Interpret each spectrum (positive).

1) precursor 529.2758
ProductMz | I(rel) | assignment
100.1118 | 40 | 
345.1662 | 359 | C18H26NaO5+ loss of C10H16O3
346.1691 | 35 | 
403.2079 | 70 | C21H32NaO6+ loss of C7H10O2
471.2339 | 763 | C25H36NaO7+ loss of C3H6O
472.2374 | 100 | 
529.2759 | 1000 | C28H42NaO8+ (precursor)
Interpretation: Likely formula C28H42O8 ([M+Na]+, ion C28H42NaO8+). tR 4.7 min.

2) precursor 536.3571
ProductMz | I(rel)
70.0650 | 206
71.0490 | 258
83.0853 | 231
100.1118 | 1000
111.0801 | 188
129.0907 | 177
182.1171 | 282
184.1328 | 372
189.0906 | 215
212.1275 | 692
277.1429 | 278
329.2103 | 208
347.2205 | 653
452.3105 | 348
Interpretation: Formula candidates: C30H50NO7+ (97% of fragment height). Under C30H50NO7+: fragments: 347.2205 C21H31O4+, 329.2103 C21H29O3+, 277.1429 C16H21O4+, 212.1275 C11H18NO3+, 189.0906 C12H13O2+, 184.1328 C10H18NO2+, 182.1171 C10H16NO2+, 129.0907 C7H13O2+, 111.0801 C7H11O+, 100.1118 C6H14N+, 83.0853 C6H11+, 71.0490 C4H7O+, 70.0650 C4H8N+. tR 4.8 min.

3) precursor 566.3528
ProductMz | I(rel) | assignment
70.0650 | 295 | C4H8N+
143.0812 | 314 | C6H11N2O2+
184.1328 | 251 | C10H18NO2+
194.1172 | 875 | C11H16NO2+
197.1280 | 371 | C10H17N2O2+
211.1437 | 339 | C11H19N2O2+
212.1276 | 792 | C11H18NO3+
311.1956 | 448 | C16H27N2O4+
354.2380 | 338 | C18H32N3O4+
425.2748 | 747 | C21H37N4O5+ loss of C7H11NO2
453.2695 | 474 | C22H37N4O6+ loss of C6H11NO
493.3372 | 236 | C26H45N4O5+ loss of C2H3NO2
538.3588 | 826 | C27H48N5O6+ loss of CO
566.3530 | 1000 | C28H48N5O7+ (precursor)
Interpretation: [M+H]+ of C28H47N5O7; a weak lead is CCC(C)C1NC(=O)C2CCCN2C(=O)C(CC(C)C)OC(=O)CCNC(=O)C(C)NC(=O)C(C(C)C)NC1=O or something close to it. tR 4.8 min.
Ranked candidates for C28H47N5O7 [M+H]+: CCC(C)C1NC(=O)C2CCCN2C(=O)C(CC(C)C)OC(=O)CCNC(=O)C(C)NC(=O)C(C(C)C)NC1=O (43%); CCC(C)C1NC(=O)C2CCCN2C(=O)C(C(C)CC)OC(=O)CCNC(=O)C(C)NC(=O)C(C(C)C)NC1=O (5%); other (52%)

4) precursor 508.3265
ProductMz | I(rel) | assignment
58.0653 | 750 | 
71.0491 | 665 | C4H7O+
81.0696 | 559 | C6H9+
83.0855 | 388 | C6H11+
100.1120 | 465 | 
111.0804 | 342 | C7H11O+
127.0751 | 571 | C7H11O2+
161.0958 | 327 | C11H13O+
189.0906 | 457 | C12H13O2+
247.1325 | 696 | C15H19O3+
277.1437 | 375 | C16H21O4+
345.2054 | 466 | C21H29O4+ loss of C7H17NO3
347.2211 | 1000 | C21H31O4+ loss of C7H15NO3
381.1775 | 511 | C19H27NO7+•
Interpretation: Best ion formula, uncertain: C28H46NO7+. tR 4.8 min.

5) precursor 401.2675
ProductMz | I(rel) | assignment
81.0680 | 172 | 
93.0678 | 203 | 
95.0834 | 260 | 
107.0832 | 331 | 
119.0832 | 203 | 
121.0988 | 351 | 
133.0987 | 240 | 
135.1144 | 264 | 
147.1142 | 219 | 
159.1164 | 230 | C12H15+
199.1478 | 183 | C15H19+
365.2465 | 593 | C25H33O2+ loss of 2 H2O
383.2571 | 732 | C25H35O3+ loss of H2O
401.2684 | 1000 | C25H37O4+ (precursor)
Interpretation: Composition C25H37O4+; not identified further. A better scan would help confirm this. tR 4.8 min.

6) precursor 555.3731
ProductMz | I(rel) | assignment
70.0650 | 105 | C4H8N+
100.1119 | 1000 | C6H14N+
184.1328 | 290 | C10H18NO2+
212.1276 | 523 | C11H18NO3+
325.2112 | 42 | C17H29N2O4+
452.3108 | 503 | C24H42N3O5+ loss of C4H9NO2
453.3135 | 59 | 
Interpretation: Likely formula C28H50N4O7 ([M+H]+, ion C28H51N4O7+). tR 4.8 min.

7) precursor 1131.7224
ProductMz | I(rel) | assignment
100.1118 | 42 | C6H14N+
251.1359 | 49 | 
252.1197 | 52 | 
365.2032 | 563 | 
366.2067 | 50 | 
376.2194 | 109 | 
430.3026 | 140 | 
474.2923 | 864 | 
475.2954 | 119 | 
492.3027 | 223 | 
577.3548 | 1000 | 
578.3578 | 156 | 
Interpretation: Composition C56H100N8NaO14+; not identified further. tR 4.8 min.

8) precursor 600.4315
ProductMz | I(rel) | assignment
70.0650 | 71 | C4H8N+
100.1119 | 1000 | C6H14N+
184.1328 | 221 | C10H18NO2+
212.1277 | 549 | C11H18NO3+
325.2114 | 43 | C17H29N2O4+
452.3108 | 684 | C24H42N3O5+ loss of C6H16N2O2
453.3142 | 83 | 
Interpretation: Likely formula C30H54N4O7 ([M+NH4]+, ion C30H58N5O7+). tR 4.8 min.

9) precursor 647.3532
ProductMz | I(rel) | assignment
163.0722 | 617 | C6H7N6+
165.0878 | 106 | C6H9N6+
177.0879 | 980 | C7H9N6+
195.0984 | 158 | C7H11N6O+
207.0984 | 1000 | C8H11N6O+
208.1017 | 75 | 
223.1296 | 56 | C9H15N6O+
225.1089 | 230 | C8H13N6O2+
237.1087 | 63 | C9H13N6O2+
239.1246 | 204 | C9H15N6O2+
253.1400 | 145 | 
269.1347 | 65 | 
283.1505 | 375 | 
301.1610 | 104 | 
Interpretation: Best ion formula, uncertain: C24H47N12O9+. tR 4.8 min.
Ranked candidates for C24H46N12O9 [M+H]+: COCN(COC)c1nc(NCOCNc2nc(N(COC)COC)nc(N(COC)COC)n2)nc(N(COC)COC)n1 (33%); other (67%)

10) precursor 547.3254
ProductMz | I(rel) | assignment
81.0697 | 103 | C6H9+
85.0282 | 115 | C4H5O2+
95.0853 | 143 | C7H11+
107.0853 | 159 | C8H11+
109.1010 | 115 | C8H13+
121.1009 | 140 | C9H13+
135.1165 | 154 | C10H15+
147.1164 | 117 | C11H15+
149.1322 | 110 | C11H17+
215.1788 | 103 | C16H23+
349.2515 | 148 | C25H33O+ loss of C6H14O7
367.2621 | 355 | C25H35O2+ loss of C6H12O6
385.2726 | 1000 | C25H37O3+ loss of C6H10O5
386.2760 | 154 | 
Interpretation: Likely formula C31H46O8 ([M+H]+, ion C31H47O8+). tR 4.9 min.

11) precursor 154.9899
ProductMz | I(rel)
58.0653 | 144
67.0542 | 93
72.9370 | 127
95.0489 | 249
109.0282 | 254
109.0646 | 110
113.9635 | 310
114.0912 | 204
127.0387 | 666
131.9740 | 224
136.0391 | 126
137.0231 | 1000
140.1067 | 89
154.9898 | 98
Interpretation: Likely iron adduct ion: FeC4H7N2O+. A better scan would help confirm this. tR 5.0 min.

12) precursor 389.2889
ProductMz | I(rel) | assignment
67.0542 | 506 | C5H7+
71.0854 | 383 | C5H11+
81.0697 | 892 | C6H9+
93.0697 | 355 | C7H9+
95.0853 | 1000 | C7H11+
107.0854 | 357 | C8H11+
109.1010 | 495 | C8H13+
113.0958 | 384 | C7H13O+
121.1009 | 406 | C9H13+
131.0853 | 587 | C10H11+
231.1373 | 424 | 
335.2575 | 389 | C21H35O3+ loss of 3 H2O
347.2210 | 720 | 
371.2578 | 498 | 
Interpretation: Best ion formula, uncertain: C21H41O6+. This ion alone may not settle the call. tR 5.0 min.

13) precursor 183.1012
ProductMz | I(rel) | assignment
95.0489 | 43 | C6H7O+ loss of C4H8O2
95.0853 | 45 | C7H11+ loss of C3H4O3
111.0438 | 102 | C6H7O2+ loss of C4H8O
113.9634 | 70 | 
123.0437 | 141 | C7H7O2+ loss of C3H8O
123.0801 | 47 | C8H11O+ loss of C2H4O2
125.0594 | 136 | C7H9O2+ loss of C3H6O
131.9739 | 41 | 
137.0958 | 43 | C9H13O+ loss of CH2O2
139.0750 | 161 | C8H11O2+ loss of C2H4O
141.0542 | 55 | C7H9O3+ loss of C3H6
165.0906 | 107 | C10H13O2+ loss of H2O
167.0699 | 99 | C9H11O3+ loss of CH4
183.1012 | 1000 | C10H15O3+ (precursor)
Interpretation: Likely formula C10H14O3 ([M+H]+, ion C10H15O3+). tR 5.0 min.

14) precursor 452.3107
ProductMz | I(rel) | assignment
70.0650 | 247 | C4H8N+
100.1118 | 1000 | C6H14N+
184.1328 | 405 | C10H18NO2+
212.1276 | 540 | C11H18NO3+
452.3113 | 118 | C24H42N3O5+ (precursor)
Interpretation: Likely formula C24H41N3O5 ([M+H]+, ion C24H42N3O5+). tR 5.1 min.

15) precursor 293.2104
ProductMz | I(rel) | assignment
67.0542 | 136 | C5H7+
81.0697 | 224 | C6H9+
93.0697 | 148 | C7H9+
95.0853 | 160 | C7H11+ loss of C11H18O3
121.1009 | 163 | C9H13+ loss of C9H16O3
133.1009 | 153 | C10H13+ loss of C8H16O3
139.0387 | 312 | C7H7O3+ loss of C11H22
147.1165 | 170 | C11H15+ loss of C7H14O3
229.0854 | 257 | 
257.0802 | 1000 | 
258.0839 | 135 | 
275.0909 | 294 | 
275.1999 | 544 | C18H27O2+ loss of H2O
293.2108 | 309 | C18H29O3+ (precursor)
Interpretation: Composition C18H29O3+; not identified further. tR 5.1 min.

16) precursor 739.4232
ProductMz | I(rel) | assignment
71.0490 | 408 | C4H7O+
85.0282 | 1000 | C4H5O2+
85.0646 | 82 | C5H9O+
109.1010 | 99 | C8H13+
113.0594 | 78 | C6H9O2+
127.0387 | 94 | C6H7O3+
129.0543 | 484 | C6H9O3+
147.0648 | 190 | C6H11O4+
147.1165 | 91 | C11H15+
157.1008 | 193 | C12H13+
253.1945 | 652 | C19H25+
271.2050 | 247 | C19H27O+
579.3142 | 108 | C31H47O10+ loss of C8H16O3
721.4131 | 209 | C39H61O12+ loss of H2O
Interpretation: [M+H]+ of C39H62O13; a weak lead is CC1OC(OC2C(OC3CCC4(C)C(=CCC5C4CCC4(C)C5CC5OC6(CCC(CO)CO6)C(C)C54)C3)OC(CO)C(O)C2O)C(O)C(O)C1O or something close to it. tR 5.1 min.

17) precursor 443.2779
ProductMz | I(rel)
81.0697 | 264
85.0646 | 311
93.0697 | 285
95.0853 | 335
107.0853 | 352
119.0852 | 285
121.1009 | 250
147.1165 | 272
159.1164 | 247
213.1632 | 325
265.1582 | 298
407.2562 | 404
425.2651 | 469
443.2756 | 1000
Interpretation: Neutral losses: 2 H2O to 407.2562. Low-mass fragments fit 159.1164 C12H15+, 147.1165 C11H15+, 121.1009 C9H13+, 119.0852 C9H11+, 107.0853 C8H11+, 95.0853 C7H11+, 93.0697 C7H9+, 85.0646 C5H9O+, 81.0697 C6H9+. tR 5.1 min.

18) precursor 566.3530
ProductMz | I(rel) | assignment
58.0653 | 310 | C3H8N+
70.0650 | 161 | C4H8N+
86.0598 | 171 | C4H8NO+
86.0961 | 281 | C5H12N+
114.0546 | 584 | C5H8NO2+
143.0811 | 303 | C6H11N2O2+
194.1171 | 1000 | C11H16NO2+
257.1488 | 265 | C12H21N2O4+
326.2063 | 266 | C16H28N3O4+
354.2008 | 151 | C17H28N3O5+
425.2744 | 597 | C21H37N4O5+ loss of C7H11NO2
453.2689 | 443 | C22H37N4O6+ loss of C6H11NO
538.3583 | 212 | C27H48N5O6+ loss of CO
566.3528 | 423 | C28H48N5O7+ (precursor)
Interpretation: [M+H]+ of C28H47N5O7; a weak lead is CCC1NC(=O)C2CCCN2C(=O)C(CC(C)C)OC(=O)CCNC(=O)C(C)N(C)C(=O)C(C(C)C)N(C)C1=O or something close to it. tR 5.2 min.

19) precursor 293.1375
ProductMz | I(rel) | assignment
83.0489 | 308 | C5H7O+
139.0387 | 1000 | C7H7O3+ loss of C9H14O2
145.1008 | 106 | C11H13+ loss of C5H8O5
173.0956 | 77 | C12H13O+ loss of C4H8O4
174.1035 | 50 | 
201.0906 | 78 | C13H13O2+ loss of C3H8O3
205.1218 | 80 | C13H17O2+ loss of C3H4O3
229.0854 | 136 | C14H13O3+ loss of C2H8O2
233.1167 | 183 | C14H17O3+ loss of C2H4O2
257.0803 | 533 | 
258.0836 | 58 | 
275.0909 | 167 | 
Interpretation: Likely formula C16H20O5 ([M+H]+, ion C16H21O5+). tR 5.2 min.

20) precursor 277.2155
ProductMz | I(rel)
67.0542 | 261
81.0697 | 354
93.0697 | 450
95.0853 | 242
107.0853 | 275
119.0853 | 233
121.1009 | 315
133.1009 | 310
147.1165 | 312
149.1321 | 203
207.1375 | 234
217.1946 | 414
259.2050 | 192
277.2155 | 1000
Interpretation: Neutral losses: H2O to 259.2050, C2H4O2 to 217.1946. Low-mass fragments fit 149.1321 C11H17+, 147.1165 C11H15+, 133.1009 C10H13+, 121.1009 C9H13+, 119.0853 C9H11+, 107.0853 C8H11+, 95.0853 C7H11+, 93.0697 C7H9+, 81.0697 C6H9+, 67.0542 C5H7+. tR 5.4 min.

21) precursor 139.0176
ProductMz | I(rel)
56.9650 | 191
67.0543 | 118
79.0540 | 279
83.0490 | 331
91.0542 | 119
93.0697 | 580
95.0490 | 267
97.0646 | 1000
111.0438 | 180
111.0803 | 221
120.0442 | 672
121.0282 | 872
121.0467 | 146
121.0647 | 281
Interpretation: Likely calcium adduct ion: CaC4H7N2O+. A better scan would help confirm this. tR 5.4 min.

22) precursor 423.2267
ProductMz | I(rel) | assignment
69.0698 | 131 | C5H9+
121.0645 | 1000 | C8H9O+
122.0677 | 46 | 
136.0755 | 109 | C8H10NO+
150.0910 | 42 | C9H12NO+
161.0593 | 41 | C10H9O2+
164.1066 | 370 | C10H14NO+
175.1115 | 74 | C12H15O+
327.1693 | 72 | C19H23N2O3+ loss of C6H8O
355.1643 | 379 | C20H23N2O4+ loss of C5H8
356.1678 | 51 | 
Interpretation: [M+H]+ of C25H30N2O4; probably Alternarizine B, COc1ccc(CC2C(=O)NC(Cc3ccc(OCC=C(C)C)cc3)C(=O)N2C)cc1 or a near isomer. tR 5.4 min.
Ranked candidates for C25H30N2O4 [M+H]+: Alternarizine B, COc1ccc(CC2C(=O)NC(Cc3ccc(OCC=C(C)C)cc3)C(=O)N2C)cc1 (74%); other (26%)

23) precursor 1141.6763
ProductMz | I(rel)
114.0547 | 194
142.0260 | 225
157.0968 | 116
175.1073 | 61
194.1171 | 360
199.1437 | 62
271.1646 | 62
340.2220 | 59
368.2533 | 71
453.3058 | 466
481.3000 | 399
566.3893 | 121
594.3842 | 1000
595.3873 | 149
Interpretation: Low-mass fragments fit 157.0968 C7H13N2O2+, 114.0547 C5H8NO2+. tR 5.5 min.

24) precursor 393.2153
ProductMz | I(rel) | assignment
69.0698 | 285 | C5H9+
107.0489 | 81 | C7H7O+
127.0498 | 124 | C5H7N2O2+
134.0961 | 1000 | C9H12N+
136.0754 | 304 | C8H10NO+
149.0229 | 137 | C8H5O3+
150.0264 | 75 | 
150.0908 | 101 | C9H12NO+
175.1113 | 357 | C12H15O+
238.1222 | 103 | C16H16NO+ loss of C8H13NO2
297.1591 | 243 | C18H21N2O2+ loss of C6H8O
325.1537 | 781 | C19H21N2O3+ loss of C5H8
326.1576 | 91 | 
393.2164 | 142 | C24H29N2O3+ (precursor)
Interpretation: [M+H]+ of C24H28N2O3; probably Alternarizine A, CC(C)=CCOc1ccc(CC2NC(=O)C(Cc3ccccc3)N(C)C2=O)cc1 or a near isomer. Likely class: Carboxylic acids and derivatives. tR 5.5 min.
Ranked candidates for C24H28N2O3 [M+H]+: Alternarizine A, CC(C)=CCOc1ccc(CC2NC(=O)C(Cc3ccccc3)N(C)C2=O)cc1 (72%); other (28%)

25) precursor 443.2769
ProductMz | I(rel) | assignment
85.0646 | 170 | C5H9O+
113.0594 | 153 | C6H9O2+
121.0645 | 104 | C8H9O+
173.0957 | 130 | C12H13O+
217.1582 | 170 | C15H21O+
265.1582 | 243 | C19H21O+ loss of C8H18O4
311.1997 | 282 | C21H27O2+ loss of C6H12O3
367.2256 | 99 | C24H31O3+ loss of C3H8O2
389.2464 | 175 | C27H33O2+ loss of 3 H2O
407.2569 | 1000 | C27H35O3+ loss of 2 H2O
408.2604 | 196 | 
425.2672 | 485 | C27H37O4+ loss of H2O
426.2706 | 94 | 
443.2776 | 663 | C27H39O5+ (precursor)
Interpretation: Likely formula C27H38O5 ([M+H]+, ion C27H39O5+). tR 5.5 min.
Ranked candidates for C27H38O5 [M+H]+: CC1CCC2(OC1)OC1CC3C4CC=C5CC(=O)CCC5(C)C4CC(=O)C3(C)C1(O)C2C (13%); other (87%)

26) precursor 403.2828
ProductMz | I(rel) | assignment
81.0697 | 734 | C6H9+
93.0697 | 573 | C7H9+
95.0853 | 1000 | C7H11+
107.0853 | 776 | C8H11+
109.1010 | 540 | C8H13+
119.0853 | 435 | C9H11+
121.1009 | 841 | C9H13+
133.1009 | 426 | C10H13+
135.1165 | 543 | C10H15+
147.1165 | 469 | C11H15+
149.1321 | 393 | C11H17+
367.2620 | 604 | C25H35O2+ loss of 2 H2O
385.2728 | 627 | C25H37O3+ loss of H2O
403.2833 | 470 | C25H39O4+ (precursor)
Interpretation: [M+H]+ of C25H38O4; best candidate, uncertain: terpestacin, CC1=CCC2(C)C(=O)C(O)=C(C(C)CO)C2CC=C(C)C(O)CCC(C)=CCC1. tR 5.6 min.
Ranked candidates for C25H38O4 [M+H]+: terpestacin, CC1=CCC2(C)C(=O)C(O)=C(C(C)CO)C2CC=C(C)C(O)CCC(C)=CCC1 (51%); other (49%)

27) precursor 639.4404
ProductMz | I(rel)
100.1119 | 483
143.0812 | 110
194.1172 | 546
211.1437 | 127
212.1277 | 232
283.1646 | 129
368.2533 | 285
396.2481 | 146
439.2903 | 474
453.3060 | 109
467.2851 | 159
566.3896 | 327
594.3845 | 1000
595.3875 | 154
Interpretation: Neutral losses: C2H7N to 594.3845. Low-mass fragments fit 143.0812 C6H11N2O2+, 100.1119 C6H14N+. tR 5.6 min.

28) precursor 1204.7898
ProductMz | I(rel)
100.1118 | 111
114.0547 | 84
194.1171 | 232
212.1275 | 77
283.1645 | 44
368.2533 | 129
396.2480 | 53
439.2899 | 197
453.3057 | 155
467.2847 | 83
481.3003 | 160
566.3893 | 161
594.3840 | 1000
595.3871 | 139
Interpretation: Best ion formula, uncertain: C60H106N11O14+. This ion alone may not settle the call. Some main peaks are unassigned, so the spectrum may be mixed. tR 5.6 min.

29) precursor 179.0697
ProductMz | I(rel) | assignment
56.9650 | 165 | 
95.0489 | 414 | C6H7O+ loss of C4H4O2
105.0697 | 319 | C8H9+ loss of C2H2O3
107.0489 | 144 | C7H7O+ loss of C3H4O2
119.0489 | 212 | C8H7O+ loss of C2H4O2
120.0442 | 498 | 
121.0646 | 225 | C8H9O+ loss of C2H2O2
133.0645 | 425 | C9H9O+ loss of CH2O2
135.0438 | 344 | C8H7O2+ loss of C2H4O
137.0594 | 187 | C8H9O2+ loss of C2H2O
138.0546 | 158 | 
151.0750 | 137 | C9H11O2+ loss of CO
161.0593 | 616 | C10H9O2+ loss of H2O
179.0698 | 1000 | C10H11O3+ (precursor)
Interpretation: Likely formula C10H10O3 ([M+H]+, ion C10H11O3+). tR 5.6 min.

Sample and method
Species: Alternaria
Acquired on: Q Exactive
Study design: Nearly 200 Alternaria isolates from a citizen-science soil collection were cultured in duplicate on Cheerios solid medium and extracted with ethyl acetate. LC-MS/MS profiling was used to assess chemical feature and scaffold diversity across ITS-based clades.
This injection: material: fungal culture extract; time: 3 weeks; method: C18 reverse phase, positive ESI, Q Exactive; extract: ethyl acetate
Project: Chemical and Genetic Fungal Diversity
Accession: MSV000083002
